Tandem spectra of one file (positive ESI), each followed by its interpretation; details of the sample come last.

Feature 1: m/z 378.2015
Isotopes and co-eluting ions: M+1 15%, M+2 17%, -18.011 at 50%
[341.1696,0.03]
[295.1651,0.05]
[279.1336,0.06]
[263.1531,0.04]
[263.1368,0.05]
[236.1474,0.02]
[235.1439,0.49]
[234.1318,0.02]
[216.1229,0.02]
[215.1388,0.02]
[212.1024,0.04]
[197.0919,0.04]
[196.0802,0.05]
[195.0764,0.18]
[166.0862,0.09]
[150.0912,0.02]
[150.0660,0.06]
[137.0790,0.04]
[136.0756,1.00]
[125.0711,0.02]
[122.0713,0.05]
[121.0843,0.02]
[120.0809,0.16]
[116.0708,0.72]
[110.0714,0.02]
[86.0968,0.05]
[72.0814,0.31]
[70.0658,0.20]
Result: [M+H]+ of C19H27N3O5; a weak lead is Tyr-Val-Pro, CC(C)C(NC(=O)C(N)Cc1ccc(O)cc1)C(=O)N1CCCC1C(=O)O or something close to it. RT 247 s. Energy setting: 35.
Structure candidates for C19H27N3O5 [M+H]+, most likely first: Val-Tyr-Pro, CC(C)C(N)C(=O)NC(Cc1ccc(O)cc1)C(=O)N1CCCC1C(=O)O: 0.27; Tyr-Val-Pro, CC(C)C(NC(=O)C(N)Cc1ccc(O)cc1)C(=O)N1CCCC1C(=O)O: 0.20; not listed: 0.53
Peak formulas, by exact mass: 70.0658: C4H8N+; 72.0814: C4H10N+; 86.0968: C5H12N+; 116.0708: C5H10NO2+; 120.0809: C8H10N+; 122.0713: C6H8N3+; 136.0756: C8H10NO+; 150.0660: C7H8N3O+; 166.0862: C9H12NO2+; 195.0764: C9H11N2O3+; 235.1439: C13H19N2O2+; 279.1336: C14H19N2O4+; 295.1651: C15H23N2O4+

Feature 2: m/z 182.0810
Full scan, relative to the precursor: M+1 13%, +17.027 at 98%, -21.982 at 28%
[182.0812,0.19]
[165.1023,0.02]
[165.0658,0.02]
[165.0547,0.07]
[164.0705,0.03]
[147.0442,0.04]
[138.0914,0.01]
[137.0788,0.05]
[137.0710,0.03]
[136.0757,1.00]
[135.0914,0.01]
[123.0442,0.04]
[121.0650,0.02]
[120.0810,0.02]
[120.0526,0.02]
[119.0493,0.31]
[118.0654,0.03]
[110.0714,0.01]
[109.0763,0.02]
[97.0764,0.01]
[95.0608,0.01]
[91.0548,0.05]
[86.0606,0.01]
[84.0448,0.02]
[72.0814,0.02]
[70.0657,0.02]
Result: [M+H]+ of C9H11NO3; a weak lead is Tyrosine, NC(Cc1ccc(O)cc1)C(=O)O or something close to it. RT 250 s. Energy setting: 35.
Structure candidates for C9H11NO3 [M+H]+, most likely first: Tyrosine, NC(Cc1ccc(O)cc1)C(=O)O: 0.44; not listed: 0.56
Peak formulas, by exact mass: 91.0548: C7H7+; 119.0493: C8H7O+; 136.0757: C8H10NO+; 147.0442: C9H7O2+; 165.0547: C9H9O3+; 182.0812: C9H12NO3+ precursor

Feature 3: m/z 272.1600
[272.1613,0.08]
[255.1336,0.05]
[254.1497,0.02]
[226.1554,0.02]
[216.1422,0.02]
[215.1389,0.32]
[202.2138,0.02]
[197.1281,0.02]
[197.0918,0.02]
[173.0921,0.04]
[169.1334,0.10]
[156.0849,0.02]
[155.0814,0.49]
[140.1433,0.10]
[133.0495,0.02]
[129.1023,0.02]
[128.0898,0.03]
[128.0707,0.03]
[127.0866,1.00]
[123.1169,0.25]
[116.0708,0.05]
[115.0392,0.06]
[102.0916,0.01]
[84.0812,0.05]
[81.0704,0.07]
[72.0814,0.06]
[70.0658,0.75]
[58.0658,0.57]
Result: [M+H]+ of C12H21N3O4; a weak lead is Gly-Pro-Val, CC(C)C(NC(=O)C1CCCN1C(=O)CN)C(=O)O or something close to it. The spectrum may be mixed. RT 249 s. Energy setting: 35.
Structure candidates for C12H21N3O4 [M+H]+, most likely first: Gly-Pro-Val, CC(C)C(NC(=O)C1CCCN1C(=O)CN)C(=O)O: 0.38; not listed: 0.62
Peak formulas, by exact mass: 58.0658: C3H8N+; 70.0658: C4H8N+; 72.0814: C4H10N+; 81.0704: C6H9+; 84.0812: C5H10N+; 115.0392: C5H7O3+; 116.0708: C5H10NO2+; 123.1169: C9H15+; 127.0866: C6H11N2O+; 140.1433: C9H18N+; 155.0814: C7H11N2O2+; 169.1334: C9H17N2O+; 173.0921: C7H13N2O3+; 215.1389: C10H19N2O3+; 255.1336: C12H19N2O4+; 272.1613: C12H22N3O4+ precursor

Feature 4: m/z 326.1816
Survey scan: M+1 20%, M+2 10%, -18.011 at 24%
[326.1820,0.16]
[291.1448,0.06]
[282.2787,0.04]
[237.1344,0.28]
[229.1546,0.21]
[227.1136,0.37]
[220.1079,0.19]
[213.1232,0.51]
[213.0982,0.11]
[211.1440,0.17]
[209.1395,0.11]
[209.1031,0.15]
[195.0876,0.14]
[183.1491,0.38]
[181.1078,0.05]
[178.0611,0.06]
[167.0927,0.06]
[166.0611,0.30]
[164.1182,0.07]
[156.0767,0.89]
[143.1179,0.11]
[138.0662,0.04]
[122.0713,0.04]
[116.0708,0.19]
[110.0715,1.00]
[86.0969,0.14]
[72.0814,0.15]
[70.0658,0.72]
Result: [M+H]+ of C14H23N5O4; a weak lead is CC(N)C(=O)NC(Cc1cnc[nH]1)C(=O)NC(C(=O)O)C(C)C or something close to it. RT 247 s. Energy setting: 35.
Peak formulas, by exact mass: 70.0658: C4H8N+; 72.0814: C4H10N+; 86.0969: C5H12N+; 110.0715: C5H8N3+; 116.0708: C5H10NO2+; 122.0713: C6H8N3+; 138.0662: C6H8N3O+; 143.1179: C7H15N2O+; 156.0767: C6H10N3O2+; 164.1182: C9H14N3+; 166.0611: C7H8N3O2+; 167.0927: C7H11N4O+; 178.0611: C8H8N3O2+; 183.1491: C10H19N2O+; 195.0876: C8H11N4O2+; 209.1031: C9H13N4O2+; 209.1395: C10H17N4O+; 211.1440: C11H19N2O2+; 213.0982: C8H13N4O3+; 213.1232: C10H17N2O3+; 220.1079: C11H14N3O2+; 227.1136: C9H15N4O3+; 229.1546: C11H21N2O3+; 237.1344: C11H17N4O2+; 291.1448: C14H19N4O3+; 326.1820: C14H24N5O4+ precursor

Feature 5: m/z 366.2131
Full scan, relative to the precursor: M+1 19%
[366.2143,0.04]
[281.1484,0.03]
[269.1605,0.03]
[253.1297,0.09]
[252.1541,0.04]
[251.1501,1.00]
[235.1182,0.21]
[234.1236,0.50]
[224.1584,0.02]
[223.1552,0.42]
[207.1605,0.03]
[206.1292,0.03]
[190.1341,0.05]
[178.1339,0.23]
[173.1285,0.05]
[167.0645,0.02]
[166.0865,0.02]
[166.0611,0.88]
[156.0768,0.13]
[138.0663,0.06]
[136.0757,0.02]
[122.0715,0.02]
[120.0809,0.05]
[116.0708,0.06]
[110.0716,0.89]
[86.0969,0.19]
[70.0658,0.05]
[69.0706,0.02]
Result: [M+H]+ of C17H27N5O4; a weak lead is CC(C)CC(N)C(=O)NC(Cc1cnc[nH]1)C(=O)N1CCCC1C(=O)O or something close to it. RT 246 s. Energy setting: 35.
Structure candidates for C17H27N5O4 [M+H]+, most likely first: CC(C)CC(N)C(=O)NC(Cc1cnc[nH]1)C(=O)N1CCCC1C(=O)O: 0.47; CCC(C)C(N)C(=O)NC(Cc1cnc[nH]1)C(=O)N1CCCC1C(=O)O: 0.11; not listed: 0.42
Peak formulas, by exact mass: 70.0658: C4H8N+; 86.0969: C5H12N+; 110.0716: C5H8N3+; 116.0708: C5H10NO2+; 120.0809: C8H10N+; 138.0663: C6H8N3O+; 156.0768: C6H10N3O2+; 166.0611: C7H8N3O2+; 173.1285: C8H17N2O2+; 178.1339: C10H16N3+; 190.1341: C11H16N3+; 223.1552: C11H19N4O+; 234.1236: C12H16N3O2+; 251.1501: C12H19N4O2+; 253.1297: C11H17N4O3+; 366.2143: C17H28N5O4+ precursor

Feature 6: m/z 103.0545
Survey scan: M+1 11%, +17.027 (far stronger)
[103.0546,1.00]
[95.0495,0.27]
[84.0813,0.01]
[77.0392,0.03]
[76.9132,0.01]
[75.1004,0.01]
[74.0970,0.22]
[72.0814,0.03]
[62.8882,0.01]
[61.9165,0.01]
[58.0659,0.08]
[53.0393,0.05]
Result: Tentative composition C8H7+. The call may need more than this one scan. RT 250 s. Energy setting: 35.

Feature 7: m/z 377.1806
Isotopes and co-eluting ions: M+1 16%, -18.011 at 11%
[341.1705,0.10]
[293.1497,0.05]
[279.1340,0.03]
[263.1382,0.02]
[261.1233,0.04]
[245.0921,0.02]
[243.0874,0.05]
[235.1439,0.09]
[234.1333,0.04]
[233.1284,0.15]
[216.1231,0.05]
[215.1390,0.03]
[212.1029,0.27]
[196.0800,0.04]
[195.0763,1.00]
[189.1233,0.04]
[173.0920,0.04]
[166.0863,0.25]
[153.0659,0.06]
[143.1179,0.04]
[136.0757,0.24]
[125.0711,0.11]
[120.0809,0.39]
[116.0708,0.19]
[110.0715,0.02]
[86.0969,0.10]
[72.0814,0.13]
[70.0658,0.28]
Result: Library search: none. No confident formula. Small ions: 153.0659 C7H9N2O2+, 136.0757 C8H10NO+, 125.0711 C6H9N2O+, 120.0809 C8H10N+, 116.0708 C5H10NO2+, 86.0969 C5H12N+, 72.0814 C4H10N+, 70.0658 C4H8N+. RT 248 s. Energy setting: 35.

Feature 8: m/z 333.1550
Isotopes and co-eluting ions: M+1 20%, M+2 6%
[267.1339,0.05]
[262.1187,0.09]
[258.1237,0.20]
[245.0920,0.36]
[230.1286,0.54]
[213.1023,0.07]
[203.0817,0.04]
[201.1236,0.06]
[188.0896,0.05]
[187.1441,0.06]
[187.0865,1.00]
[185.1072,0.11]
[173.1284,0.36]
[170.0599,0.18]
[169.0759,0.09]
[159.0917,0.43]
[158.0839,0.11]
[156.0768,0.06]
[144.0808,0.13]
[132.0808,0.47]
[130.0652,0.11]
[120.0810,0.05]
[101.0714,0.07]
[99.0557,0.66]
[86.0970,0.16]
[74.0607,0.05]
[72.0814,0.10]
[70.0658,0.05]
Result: [M+H]+ of C16H20N4O4; probably CC(N)C(=O)NC(Cc1c[nH]c2ccccc12)C(=O)NCC(=O)O or a near isomer. RT 248 s. Energy setting: 35.
Structure candidates for C16H20N4O4 [M+H]+, most likely first: CC(N)C(=O)NC(Cc1c[nH]c2ccccc12)C(=O)NCC(=O)O: 0.73; not listed: 0.27
Peak formulas, by exact mass: 70.0658: C4H8N+; 72.0814: C4H10N+; 74.0607: C3H8NO+; 86.0970: C5H12N+; 99.0557: C4H7N2O+; 101.0714: C4H9N2O+; 120.0810: C8H10N+; 130.0652: C9H8N+; 132.0808: C9H10N+; 144.0808: C10H10N+; 156.0768: C6H10N3O2+; 158.0839: C10H10N2+•; 159.0917: C10H11N2+; 169.0759: C11H9N2+; 170.0599: C11H8NO+; 173.1284: C8H17N2O2+; 185.1072: C12H13N2+; 187.0865: C11H11N2O+; 201.1236: C9H17N2O3+; 203.0817: C11H11N2O2+; 213.1023: C13H13N2O+; 230.1286: C13H16N3O+; 245.0920: C13H13N2O3+; 258.1237: C14H16N3O2+; 262.1187: C13H16N3O3+; 267.1339: C13H19N2O4+

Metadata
Organism or sample type: Bacteroides fragilis
MS platform: Thermo Q-Exactive HF
Study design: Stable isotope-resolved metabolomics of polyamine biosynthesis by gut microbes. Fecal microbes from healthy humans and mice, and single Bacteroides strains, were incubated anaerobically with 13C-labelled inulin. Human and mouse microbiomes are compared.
Sample metadata: strain: ATCC 25285; time: 24 h; method: HILIC-HRMS; material: microbial cells; treatment: 13C-labelled inulin tracer
Project: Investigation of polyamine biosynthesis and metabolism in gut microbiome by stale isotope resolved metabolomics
